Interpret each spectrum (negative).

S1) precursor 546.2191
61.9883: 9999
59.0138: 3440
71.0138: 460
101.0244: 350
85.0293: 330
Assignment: Tentative composition C24H36NO13-. Collision energy 27.5.
Peaks:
  m/z 71.0138 C3H3O2-
  m/z 59.0138 C2H3O2-

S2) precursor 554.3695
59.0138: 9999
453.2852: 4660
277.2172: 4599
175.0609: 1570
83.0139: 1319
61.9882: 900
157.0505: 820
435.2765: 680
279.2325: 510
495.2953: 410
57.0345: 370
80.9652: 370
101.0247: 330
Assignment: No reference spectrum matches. Formula: undetermined. Fragments with one fitting formula: 83.0139 C4H3O2-, 59.0138 C2H3O2-. Collision energy 27.5.

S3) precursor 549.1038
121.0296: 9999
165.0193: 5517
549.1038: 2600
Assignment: Tentatively O=C(O)c1ccc(C(=O)OCCOC(=O)c2ccc(C(=O)OCCOC(=O)c3ccc(C(=O)O)cc3)cc2)cc1 or a related isomer (C28H22O12, [M-H]-). Collision energy 27.5.
Candidates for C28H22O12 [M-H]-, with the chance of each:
  O=C(O)c1ccc(C(=O)OCCOC(=O)c2ccc(C(=O)OCCOC(=O)c3ccc(C(=O)O)cc3)cc2)cc1: 38%
  not listed: 62%
Peaks:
  m/z 549.1038 precursor
  m/z 165.0193 C8H5O4-
  m/z 121.0296 C7H5O2-

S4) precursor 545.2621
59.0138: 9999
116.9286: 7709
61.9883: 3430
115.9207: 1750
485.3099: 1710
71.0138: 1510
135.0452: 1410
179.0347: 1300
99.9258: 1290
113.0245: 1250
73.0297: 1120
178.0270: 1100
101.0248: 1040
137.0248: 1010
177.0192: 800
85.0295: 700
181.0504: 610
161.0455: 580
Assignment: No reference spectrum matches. Formula: undetermined. Fragments with one fitting formula: 113.0245 C5H5O3-, 101.0248 C4H5O3-, 85.0295 C4H5O2-, 73.0297 C3H5O2-, 71.0138 C3H3O2-, 59.0138 C2H3O2-. Collision energy 27.5.

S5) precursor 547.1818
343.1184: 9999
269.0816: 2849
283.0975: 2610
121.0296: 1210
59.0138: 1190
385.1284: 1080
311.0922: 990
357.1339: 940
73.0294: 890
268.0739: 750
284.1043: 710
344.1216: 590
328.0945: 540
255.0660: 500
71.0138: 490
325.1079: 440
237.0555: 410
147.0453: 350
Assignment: C27H31O12-; most likely C27H32O12 as [M-H]-. No structure assigned. Collision energy 27.5.

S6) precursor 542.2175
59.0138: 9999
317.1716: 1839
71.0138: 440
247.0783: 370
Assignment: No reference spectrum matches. Candidate ion formulas, none certain: C24H36N3O9S- 0.51. If right, neutral C24H37N3O9S, [M-H]-. If C24H36N3O9S-: main product ions: 317.1716 C14H25N2O6-, 71.0138 C3H3O2-, 59.0138 C2H3O2-. Collision energy 27.5.

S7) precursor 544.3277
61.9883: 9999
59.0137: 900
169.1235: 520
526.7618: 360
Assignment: Tentative composition C31H46NO7-. Collision energy 27.5.
Peaks:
  m/z 169.1235 C10H17O2-
  m/z 59.0137 C2H3O2-

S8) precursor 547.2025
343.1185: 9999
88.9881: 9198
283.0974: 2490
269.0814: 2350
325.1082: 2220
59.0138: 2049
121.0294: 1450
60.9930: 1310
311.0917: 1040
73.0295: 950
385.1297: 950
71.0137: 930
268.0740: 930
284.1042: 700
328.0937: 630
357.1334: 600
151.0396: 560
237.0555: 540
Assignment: Tentative composition C24H35O14-. This spectrum alone may not be enough to confirm it. Collision energy 27.5.
Peaks:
  m/z 385.1297 C21H21O7-
  m/z 283.0974 C17H15O4-
  m/z 237.0555 C15H9O3-
  m/z 151.0396 C8H7O3-
  m/z 121.0294 C7H5O2-
  m/z 88.9881 C2HO4-
  m/z 73.0295 C3H5O2-
  m/z 71.0137 C3H3O2-
  m/z 60.9930 CHO3-
  m/z 59.0138 C2H3O2-

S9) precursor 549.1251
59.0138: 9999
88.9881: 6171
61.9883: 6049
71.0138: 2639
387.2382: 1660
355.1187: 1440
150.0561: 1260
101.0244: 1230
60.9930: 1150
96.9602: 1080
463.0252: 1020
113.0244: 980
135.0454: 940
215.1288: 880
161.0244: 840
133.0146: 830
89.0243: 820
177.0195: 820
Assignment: Tentative composition C25H25O14-. Collision energy 27.5.
Peaks:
  m/z 355.1187 C20H19O6-
  m/z 177.0195 C9H5O4-
  m/z 161.0244 C9H5O3-
  m/z 135.0454 C8H7O2-
  m/z 133.0146 C4H5O5-
  m/z 113.0244 C5H5O3-
  m/z 101.0244 C4H5O3-
  m/z 89.0243 C3H5O3-
  m/z 88.9881 C2HO4-
  m/z 71.0138 C3H3O2-
  m/z 60.9930 CHO3-
  m/z 59.0138 C2H3O2-

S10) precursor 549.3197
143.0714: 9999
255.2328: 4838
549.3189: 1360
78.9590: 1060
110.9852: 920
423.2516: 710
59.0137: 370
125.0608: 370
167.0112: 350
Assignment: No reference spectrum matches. Candidate ion formulas, none certain: C27H50O9P- 0.88. If right, neutral C27H51O9P, [M-H]-. If C27H50O9P-: peaks explained: 423.2516 C20H40O7P-, 255.2328 C16H31O2-, 143.0714 C7H11O3-, 110.9852 CH4O4P-, 78.9590 O3P-. Collision energy 27.5.

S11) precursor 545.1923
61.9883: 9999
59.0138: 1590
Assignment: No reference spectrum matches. Candidate ion formulas, none certain: C30H29N2O8- 0.12. Fragments with one fitting formula: 59.0138 C2H3O2-. Collision energy 27.5.

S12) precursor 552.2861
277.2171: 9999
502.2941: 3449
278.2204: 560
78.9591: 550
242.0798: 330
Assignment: A weak lead: LPC 18:3, C26H48NO7P, [M+Cl]-. Collision energy 27.5.
Peaks:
  m/z 277.2171 C18H29O2-

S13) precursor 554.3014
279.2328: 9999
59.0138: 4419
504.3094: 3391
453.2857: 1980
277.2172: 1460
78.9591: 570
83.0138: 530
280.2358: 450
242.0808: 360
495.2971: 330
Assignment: A weak lead: LPC 18:2, C26H50NO7P, [M+Cl]-. Collision energy 27.5.
Peaks:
  m/z 279.2328 C18H31O2-
  m/z 277.2172 C18H29O2-
  m/z 83.0138 C4H3O2-
  m/z 59.0138 C2H3O2-

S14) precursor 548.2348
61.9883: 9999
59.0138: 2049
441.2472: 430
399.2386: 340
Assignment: Tentative composition C24H38NO13-. Collision energy 27.5.
Peaks:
  m/z 59.0138 C2H3O2-

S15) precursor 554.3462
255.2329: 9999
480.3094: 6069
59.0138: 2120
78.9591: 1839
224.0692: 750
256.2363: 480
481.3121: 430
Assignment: Likely the lipid LPC 16:0 (C24H50NO7P, [M+CH3COO]-). Collision energy 27.5.
Peaks:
  m/z 480.3094 C23H47NO7P- (C3H6O2 lost)
  m/z 255.2329 C16H31O2-
  m/z 224.0692 C7H15NO5P-
  m/z 78.9591 O3P-
  m/z 59.0138 C2H3O2-

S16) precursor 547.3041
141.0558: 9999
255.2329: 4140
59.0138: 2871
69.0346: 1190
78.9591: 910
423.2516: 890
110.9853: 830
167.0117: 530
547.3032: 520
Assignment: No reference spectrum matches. Candidate ion formulas, none certain: C27H48O9P- 0.81. If right, neutral C27H49O9P, [M-H]-. If C27H48O9P-: peaks explained: 423.2516 C20H40O7P-, 255.2329 C16H31O2-, 167.0117 C4H8O5P-, 141.0558 C7H9O3-, 110.9853 CH4O4P-, 78.9591 O3P-, 69.0346 C4H5O-, 59.0138 C2H3O2-. Collision energy 27.5.

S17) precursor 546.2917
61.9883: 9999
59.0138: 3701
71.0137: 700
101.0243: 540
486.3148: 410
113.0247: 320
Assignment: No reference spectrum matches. Candidate ion formulas, none certain: C26H44NO11- 0.88. If C26H44NO11-: peaks explained: 101.0243 C4H5O3-, 71.0137 C3H3O2-, 59.0138 C2H3O2-. Collision energy 27.5.

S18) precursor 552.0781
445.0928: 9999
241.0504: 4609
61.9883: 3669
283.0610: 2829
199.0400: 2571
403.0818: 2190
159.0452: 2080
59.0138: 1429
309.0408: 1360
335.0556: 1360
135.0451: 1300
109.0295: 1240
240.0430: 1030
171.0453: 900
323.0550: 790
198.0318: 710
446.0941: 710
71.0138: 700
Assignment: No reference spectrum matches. Formula: undetermined. Fragments with one fitting formula: 109.0295 C6H5O2-, 71.0138 C3H3O2-, 59.0138 C2H3O2-. Collision energy 27.5.

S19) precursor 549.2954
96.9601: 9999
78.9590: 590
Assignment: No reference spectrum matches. Candidate ion formulas, none certain: C23H49O12S- 0.83. Collision energy 27.5.

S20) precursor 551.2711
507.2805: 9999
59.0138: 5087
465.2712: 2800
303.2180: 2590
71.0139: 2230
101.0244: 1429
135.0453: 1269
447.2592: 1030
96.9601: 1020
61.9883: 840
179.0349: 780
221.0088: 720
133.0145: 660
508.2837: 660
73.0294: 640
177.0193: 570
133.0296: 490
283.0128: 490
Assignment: C25H43O13-; most likely C25H44O13 as [M-H]-. No structure assigned. Collision energy 27.5.
Peaks:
  m/z 465.2712 C22H41O10- (C3H2O3 lost)
  m/z 303.2180 C16H31O5-
  m/z 179.0349 C9H7O4-
  m/z 177.0193 C9H5O4-
  m/z 135.0453 C8H7O2-
  m/z 133.0296 C8H5O2-
  m/z 133.0145 C4H5O5-
  m/z 101.0244 C4H5O3-
  m/z 73.0294 C3H5O2-
  m/z 71.0139 C3H3O2-
  m/z 59.0138 C2H3O2-

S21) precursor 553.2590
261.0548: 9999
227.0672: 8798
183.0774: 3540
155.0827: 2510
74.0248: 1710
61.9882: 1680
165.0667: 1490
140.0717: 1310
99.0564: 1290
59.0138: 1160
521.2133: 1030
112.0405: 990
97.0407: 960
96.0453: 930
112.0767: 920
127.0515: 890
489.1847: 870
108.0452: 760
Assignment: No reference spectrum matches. Formula: undetermined. Fragments with one fitting formula: 155.0827 C7H11N2O2-, 140.0717 C7H10NO2-, 127.0515 C5H7N2O2-, 112.0767 C6H10NO-, 112.0405 C5H6NO2-, 99.0564 C4H7N2O-, 97.0407 C4H5N2O-, 96.0453 C5H6NO-, 74.0248 C2H4NO2-, 59.0138 C2H3O2-. Often a marker: 74.0248 (glycinate); isomers are possible. Collision energy 27.5.

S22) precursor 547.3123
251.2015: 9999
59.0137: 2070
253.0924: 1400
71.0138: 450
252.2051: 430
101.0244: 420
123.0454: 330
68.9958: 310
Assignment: Tentative composition C27H47O11-. Collision energy 27.5.
Peaks:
  m/z 251.2015 C16H27O2-
  m/z 101.0244 C4H5O3-
  m/z 71.0138 C3H3O2-
  m/z 59.0137 C2H3O2-

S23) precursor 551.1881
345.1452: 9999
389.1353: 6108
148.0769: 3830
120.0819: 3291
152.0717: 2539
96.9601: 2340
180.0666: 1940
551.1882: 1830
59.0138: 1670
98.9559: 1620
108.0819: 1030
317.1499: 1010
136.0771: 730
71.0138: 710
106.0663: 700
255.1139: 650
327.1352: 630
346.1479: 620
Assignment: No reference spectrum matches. Candidate ion formulas, none certain: C17H35N4O14S- 0.18. Mass differences fit C6H10O5 to 389.1353. Fragments with one fitting formula: 152.0717 C8H10NO2-, 148.0769 C9H10NO-, 136.0771 C8H10NO-, 120.0819 C8H10N-, 108.0819 C7H10N-, 106.0663 C7H8N-, 71.0138 C3H3O2-, 59.0138 C2H3O2-. Collision energy 27.5.

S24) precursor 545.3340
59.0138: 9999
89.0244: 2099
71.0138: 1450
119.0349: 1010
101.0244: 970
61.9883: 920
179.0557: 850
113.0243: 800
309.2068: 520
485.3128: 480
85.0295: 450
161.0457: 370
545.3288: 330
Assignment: C28H49O10-; most likely C28H50O10 as [M-H]-. No structure assigned. Collision energy 27.5.
Peaks:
  m/z 545.3288 precursor
  m/z 485.3128 C26H45O8- (C2H4O2 lost)
  m/z 179.0557 C6H11O6-
  m/z 119.0349 C4H7O4-
  m/z 113.0243 C5H5O3-
  m/z 101.0244 C4H5O3-
  m/z 89.0244 C3H5O3-
  m/z 85.0295 C4H5O2-
  m/z 71.0138 C3H3O2-
  m/z 59.0138 C2H3O2-

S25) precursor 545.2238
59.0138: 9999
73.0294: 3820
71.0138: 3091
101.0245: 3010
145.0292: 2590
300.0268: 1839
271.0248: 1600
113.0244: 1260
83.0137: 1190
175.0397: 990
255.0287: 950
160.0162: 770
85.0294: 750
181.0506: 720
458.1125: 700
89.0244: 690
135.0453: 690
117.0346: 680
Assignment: Tentative composition C25H37O13-. Collision energy 27.5.
Peaks:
  m/z 181.0506 C9H9O4-
  m/z 175.0397 C10H7O3-
  m/z 145.0292 C9H5O2-
  m/z 135.0453 C8H7O2-
  m/z 117.0346 C8H5O-
  m/z 113.0244 C5H5O3-
  m/z 101.0245 C4H5O3-
  m/z 89.0244 C3H5O3-
  m/z 85.0294 C4H5O2-
  m/z 83.0137 C4H3O2-
  m/z 73.0294 C3H5O2-
  m/z 71.0138 C3H3O2-
  m/z 59.0138 C2H3O2-

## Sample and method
Species named by the depositors: Adiantum capillus-veneris
Mass spectrometer: Q Exactive
Study: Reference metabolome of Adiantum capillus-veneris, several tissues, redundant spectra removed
